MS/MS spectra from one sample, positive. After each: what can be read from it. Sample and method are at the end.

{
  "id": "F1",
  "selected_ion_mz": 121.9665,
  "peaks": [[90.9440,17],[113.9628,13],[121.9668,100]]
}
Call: Reads as inorganic or metal-containing ion. A better scan would help confirm this. (p = 0.72). RT = 212 s

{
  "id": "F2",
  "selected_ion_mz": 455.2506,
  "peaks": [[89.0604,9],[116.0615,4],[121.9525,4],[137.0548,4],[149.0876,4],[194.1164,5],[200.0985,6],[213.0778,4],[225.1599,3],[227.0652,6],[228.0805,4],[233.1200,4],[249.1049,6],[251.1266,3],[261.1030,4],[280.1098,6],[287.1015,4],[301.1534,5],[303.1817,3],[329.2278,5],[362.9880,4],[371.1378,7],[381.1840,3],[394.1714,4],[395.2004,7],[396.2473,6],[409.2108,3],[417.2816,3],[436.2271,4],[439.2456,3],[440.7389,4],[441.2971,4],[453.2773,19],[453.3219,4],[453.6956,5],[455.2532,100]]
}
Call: Precursor loses C2H6O to 409.2108. Low-mass fragments fit 89.0604 C4H9O2+. Possible markers: 89.0604 (polyethylene glycol unit). RT = 212 s

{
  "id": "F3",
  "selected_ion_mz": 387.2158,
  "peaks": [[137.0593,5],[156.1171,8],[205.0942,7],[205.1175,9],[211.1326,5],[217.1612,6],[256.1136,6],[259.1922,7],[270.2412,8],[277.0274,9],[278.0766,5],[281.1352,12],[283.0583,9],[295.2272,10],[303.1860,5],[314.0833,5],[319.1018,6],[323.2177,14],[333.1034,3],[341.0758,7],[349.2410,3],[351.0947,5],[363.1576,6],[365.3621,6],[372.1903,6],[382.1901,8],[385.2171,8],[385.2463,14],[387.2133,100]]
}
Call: Best ion formula, uncertain: C21H32NaO5+. Another ion of the same compound would help confirm this. RT = 267 s

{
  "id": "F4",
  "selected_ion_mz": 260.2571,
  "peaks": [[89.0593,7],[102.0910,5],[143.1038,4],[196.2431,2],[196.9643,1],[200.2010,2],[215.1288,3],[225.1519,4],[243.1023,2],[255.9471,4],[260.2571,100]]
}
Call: Best ion formula, uncertain: C15H34NO2+. RT = 245 s

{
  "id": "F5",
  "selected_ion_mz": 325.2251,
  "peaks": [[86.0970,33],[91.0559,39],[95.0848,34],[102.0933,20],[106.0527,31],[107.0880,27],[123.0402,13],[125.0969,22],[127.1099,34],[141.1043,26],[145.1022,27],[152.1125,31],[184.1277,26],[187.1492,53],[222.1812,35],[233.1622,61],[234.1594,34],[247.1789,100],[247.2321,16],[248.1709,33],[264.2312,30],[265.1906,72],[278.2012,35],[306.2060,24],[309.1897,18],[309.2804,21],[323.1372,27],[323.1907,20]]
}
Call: Precursor loses C6H6 to 247.1789. Low-mass fragments fit 145.1022 C11H13+, 125.0969 C8H13O+, 86.0970 C5H12N+. Possible markers: 86.0970 (leucine or isoleucine immonium). RT = 226 s

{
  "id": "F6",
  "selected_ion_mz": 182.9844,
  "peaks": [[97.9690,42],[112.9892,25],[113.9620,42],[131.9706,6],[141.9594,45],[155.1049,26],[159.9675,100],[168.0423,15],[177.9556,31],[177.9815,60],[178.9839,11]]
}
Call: Reads as inorganic or metal-containing ion. (p = 0.80). RT = 240 s

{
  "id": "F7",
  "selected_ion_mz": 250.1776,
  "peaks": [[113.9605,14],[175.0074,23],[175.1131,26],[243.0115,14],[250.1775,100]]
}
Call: Best ion formula, uncertain: C13H25NNaO2+. Another ion of the same compound would help confirm this. RT = 268 s

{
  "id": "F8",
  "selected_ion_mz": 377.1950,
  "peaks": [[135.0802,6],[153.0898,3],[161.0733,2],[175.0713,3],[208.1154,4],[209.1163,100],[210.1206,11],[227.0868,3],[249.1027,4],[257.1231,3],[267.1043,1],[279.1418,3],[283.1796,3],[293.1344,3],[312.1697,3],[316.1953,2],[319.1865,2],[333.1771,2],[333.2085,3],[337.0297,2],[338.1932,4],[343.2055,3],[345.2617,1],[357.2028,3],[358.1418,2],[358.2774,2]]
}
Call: [M+H]+ of C21H28O6; best candidate, uncertain: Bisphenol A bis(2,3-dihydroxypropyl) ether, CC(C)(c1ccc(OCC(O)CO)cc1)c1ccc(OCC(O)CO)cc1. Likely class: Benzene and substituted derivatives. (p = 0.52). RT = 226 s.
Structure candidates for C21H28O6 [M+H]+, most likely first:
- Bisphenol A bis(2,3-dihydroxypropyl) ether, CC(C)(c1ccc(OCC(O)CO)cc1)c1ccc(OCC(O)CO)cc1, p=0.52
- none of these, p=0.48

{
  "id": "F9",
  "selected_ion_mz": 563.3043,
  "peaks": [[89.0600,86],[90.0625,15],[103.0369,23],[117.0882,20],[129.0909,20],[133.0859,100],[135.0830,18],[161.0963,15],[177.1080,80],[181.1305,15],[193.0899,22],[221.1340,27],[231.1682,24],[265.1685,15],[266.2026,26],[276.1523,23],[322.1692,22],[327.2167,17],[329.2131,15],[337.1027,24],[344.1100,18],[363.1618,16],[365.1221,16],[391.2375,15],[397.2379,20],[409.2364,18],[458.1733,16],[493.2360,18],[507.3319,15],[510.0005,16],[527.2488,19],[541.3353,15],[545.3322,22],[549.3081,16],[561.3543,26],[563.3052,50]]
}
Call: Best ion formula, uncertain: C27H47O12+. A better scan would help confirm this. Much of the strong signal is not assigned to this ion. RT = 231 s

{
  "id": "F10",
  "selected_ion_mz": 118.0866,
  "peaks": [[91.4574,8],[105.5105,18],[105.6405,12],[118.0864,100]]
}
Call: The ion is C5H12NO2+. A better scan would help confirm this. RT = 237 s

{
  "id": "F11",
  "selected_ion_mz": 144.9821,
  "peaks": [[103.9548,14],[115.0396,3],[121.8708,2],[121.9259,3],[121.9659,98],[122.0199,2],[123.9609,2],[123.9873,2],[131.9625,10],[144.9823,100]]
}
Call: Best ion formula, uncertain: C5H2N2NaS+. A better scan would help confirm this. Much of the strong signal is not assigned to this ion. RT = 224 s

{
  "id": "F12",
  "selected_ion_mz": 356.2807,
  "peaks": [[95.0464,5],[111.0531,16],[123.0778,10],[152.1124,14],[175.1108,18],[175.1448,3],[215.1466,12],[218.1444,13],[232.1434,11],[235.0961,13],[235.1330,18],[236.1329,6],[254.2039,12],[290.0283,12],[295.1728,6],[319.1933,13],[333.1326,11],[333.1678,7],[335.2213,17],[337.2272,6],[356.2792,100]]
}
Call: Best ion formula, uncertain: C20H38NO4+. A better scan would help confirm this. RT = 255 s

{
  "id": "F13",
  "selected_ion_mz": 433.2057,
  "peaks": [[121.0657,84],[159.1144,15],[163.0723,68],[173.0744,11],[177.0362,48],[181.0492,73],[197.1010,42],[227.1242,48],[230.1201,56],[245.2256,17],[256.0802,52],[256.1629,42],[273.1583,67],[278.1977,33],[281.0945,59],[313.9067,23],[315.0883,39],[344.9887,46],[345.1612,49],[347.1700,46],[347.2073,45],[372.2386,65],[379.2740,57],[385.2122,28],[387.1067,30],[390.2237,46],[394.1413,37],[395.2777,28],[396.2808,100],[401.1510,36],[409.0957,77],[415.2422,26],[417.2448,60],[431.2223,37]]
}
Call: Precursor loses C3H2O3 to 347.2073. Low-mass fragments fit 121.0657 C8H9O+. RT = 247 s

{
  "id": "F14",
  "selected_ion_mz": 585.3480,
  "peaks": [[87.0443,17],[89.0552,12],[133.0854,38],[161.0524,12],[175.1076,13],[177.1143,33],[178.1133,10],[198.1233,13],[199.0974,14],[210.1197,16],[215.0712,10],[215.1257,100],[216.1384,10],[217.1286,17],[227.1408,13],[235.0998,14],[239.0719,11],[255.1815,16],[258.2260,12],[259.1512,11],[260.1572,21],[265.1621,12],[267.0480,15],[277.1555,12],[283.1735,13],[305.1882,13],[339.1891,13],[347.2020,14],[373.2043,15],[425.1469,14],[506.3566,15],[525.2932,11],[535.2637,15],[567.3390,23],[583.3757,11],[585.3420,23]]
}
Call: Precursor loses H2O to 567.3390. Likely formula C27H52O13 ([M+H]+, ion C27H53O13+). A better scan would help confirm this. (p = 0.70). RT = 233 s.
Structure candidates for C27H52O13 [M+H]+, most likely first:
- C#CCOCCOCCOCCOCCOCCOCCOCCOCCOCCOCCOCCOCCO, p=0.24
- none of these, p=0.76

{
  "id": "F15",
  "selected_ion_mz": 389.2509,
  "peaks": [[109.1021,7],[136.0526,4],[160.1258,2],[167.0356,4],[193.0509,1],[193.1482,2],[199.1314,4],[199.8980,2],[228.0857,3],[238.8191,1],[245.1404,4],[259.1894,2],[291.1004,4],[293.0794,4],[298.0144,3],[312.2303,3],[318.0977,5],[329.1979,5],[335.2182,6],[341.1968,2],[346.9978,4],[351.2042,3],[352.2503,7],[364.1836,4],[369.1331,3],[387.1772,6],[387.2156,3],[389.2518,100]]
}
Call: Precursor loses 3 H2O to 335.2182. Low-mass fragments fit 109.1021 C8H13+. RT = 223 s

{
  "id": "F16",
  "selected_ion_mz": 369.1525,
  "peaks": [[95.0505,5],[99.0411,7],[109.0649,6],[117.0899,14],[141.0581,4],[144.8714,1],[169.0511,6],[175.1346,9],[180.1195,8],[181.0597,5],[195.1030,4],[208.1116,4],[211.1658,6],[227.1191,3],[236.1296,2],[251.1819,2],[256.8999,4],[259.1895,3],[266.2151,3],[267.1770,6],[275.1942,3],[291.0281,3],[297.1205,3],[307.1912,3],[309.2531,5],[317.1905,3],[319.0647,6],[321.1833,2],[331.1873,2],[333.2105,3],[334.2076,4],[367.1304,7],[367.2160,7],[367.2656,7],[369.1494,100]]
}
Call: Best ion formula, uncertain: C16H26NaO8+. Another ion of the same compound would help confirm this. RT = 222 s

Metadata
Organism: Homo sapiens
Mass spectrometer: maXis
Preparation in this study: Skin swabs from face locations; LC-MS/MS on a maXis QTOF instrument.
Treatment: Colgate facial cleanser
Material: facial skin swab
Time: day 14, 84 hours after use
Dataset: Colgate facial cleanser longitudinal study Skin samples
